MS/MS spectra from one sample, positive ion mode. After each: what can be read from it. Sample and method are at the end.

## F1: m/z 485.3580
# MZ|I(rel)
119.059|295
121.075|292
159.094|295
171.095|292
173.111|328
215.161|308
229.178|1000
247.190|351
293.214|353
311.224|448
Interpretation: No confident formula. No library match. Retention 259 s.

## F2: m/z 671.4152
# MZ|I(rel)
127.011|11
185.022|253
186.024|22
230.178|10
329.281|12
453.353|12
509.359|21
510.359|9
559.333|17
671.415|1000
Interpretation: Likely formula C37H60O9 ([M+Na]+, ion C37H60NaO9+). Retention 259 s.
Possible structures for C37H60O9 [M+Na]+ (probability): 0.12 Laetiposide G, C=C(CCC(C(=O)OC1OC(CO)C(O)C(O)C1O)C1CC(O)C2(C)C3=C(CCC12C)C1(C)CCC(O)C(C)(C)C1CC3)C(C)C; 0.88 something else
Assigned peaks: m/z 671.415 precursor; m/z 509.359 C31H50NaO4+ (loss of C6H10O5); m/z 329.281 C21H38NaO+; m/z 185.022 C9H6NaO3+

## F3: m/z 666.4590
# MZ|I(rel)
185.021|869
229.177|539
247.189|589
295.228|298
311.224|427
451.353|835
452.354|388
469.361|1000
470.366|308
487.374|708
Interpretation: Best ion formula, uncertain: C37H64NO9+. Another ion of the same compound would help confirm this. Retention 259 s.

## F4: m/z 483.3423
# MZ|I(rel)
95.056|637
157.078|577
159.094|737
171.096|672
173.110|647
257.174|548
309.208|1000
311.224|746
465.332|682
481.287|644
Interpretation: Mass differences fit H2O to 465.332. No confident formula. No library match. Retention 265 s.

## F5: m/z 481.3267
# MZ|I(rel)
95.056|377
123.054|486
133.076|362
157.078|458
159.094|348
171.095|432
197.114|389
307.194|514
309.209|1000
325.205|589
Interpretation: Low-mass fragments fit 133.076 C8H9N2+. No confident formula. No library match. Retention 269 s.

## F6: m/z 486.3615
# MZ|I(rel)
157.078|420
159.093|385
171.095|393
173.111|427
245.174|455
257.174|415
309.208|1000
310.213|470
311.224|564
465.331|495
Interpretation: No confident formula. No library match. Retention 269 s.

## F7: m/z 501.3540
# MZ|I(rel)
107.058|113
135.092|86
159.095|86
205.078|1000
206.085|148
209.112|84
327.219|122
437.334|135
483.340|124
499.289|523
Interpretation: Low-mass fragments fit 135.092 C8H11N2+. No confident formula. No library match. Retention 282 s.

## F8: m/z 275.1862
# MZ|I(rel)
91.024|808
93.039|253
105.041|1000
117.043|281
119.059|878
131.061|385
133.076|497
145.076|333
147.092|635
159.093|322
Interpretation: Low-mass fragments fit 145.076 C9H9N2+, 133.076 C8H9N2+. No confident formula. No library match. Retention 288 s.

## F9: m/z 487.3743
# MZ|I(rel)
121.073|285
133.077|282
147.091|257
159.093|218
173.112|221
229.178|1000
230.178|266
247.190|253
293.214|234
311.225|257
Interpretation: Low-mass fragments fit 147.091 C9H11N2+. No confident formula. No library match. Retention 300 s.

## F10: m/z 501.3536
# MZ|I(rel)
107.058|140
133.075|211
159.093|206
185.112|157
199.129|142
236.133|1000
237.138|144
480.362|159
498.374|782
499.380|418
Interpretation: No confident formula. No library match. Retention 306 s.

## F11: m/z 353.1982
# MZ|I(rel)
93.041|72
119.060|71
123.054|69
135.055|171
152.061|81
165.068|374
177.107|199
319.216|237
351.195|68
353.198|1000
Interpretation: Low-mass fragments fit 119.060 C7H7N2+. No confident formula. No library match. Retention 321 s.

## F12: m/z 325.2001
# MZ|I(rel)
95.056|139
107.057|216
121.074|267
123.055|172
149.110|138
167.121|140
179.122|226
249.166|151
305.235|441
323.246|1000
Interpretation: No confident formula. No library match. Retention 362 s.

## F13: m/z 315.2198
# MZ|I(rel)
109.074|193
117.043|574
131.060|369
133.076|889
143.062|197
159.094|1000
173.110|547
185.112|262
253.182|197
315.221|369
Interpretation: Low-mass fragments fit 133.076 C8H9N2+. No confident formula. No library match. Retention 370 s.

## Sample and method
Study organism: Several mushrooms species
Instrument: impact HD
Sample: extract: methanol; setting: wild collected, mushroom festival, rural; material: mushroom fruiting body tissue
Dataset: Mount Pisgah Mushrooms 2019 Samples
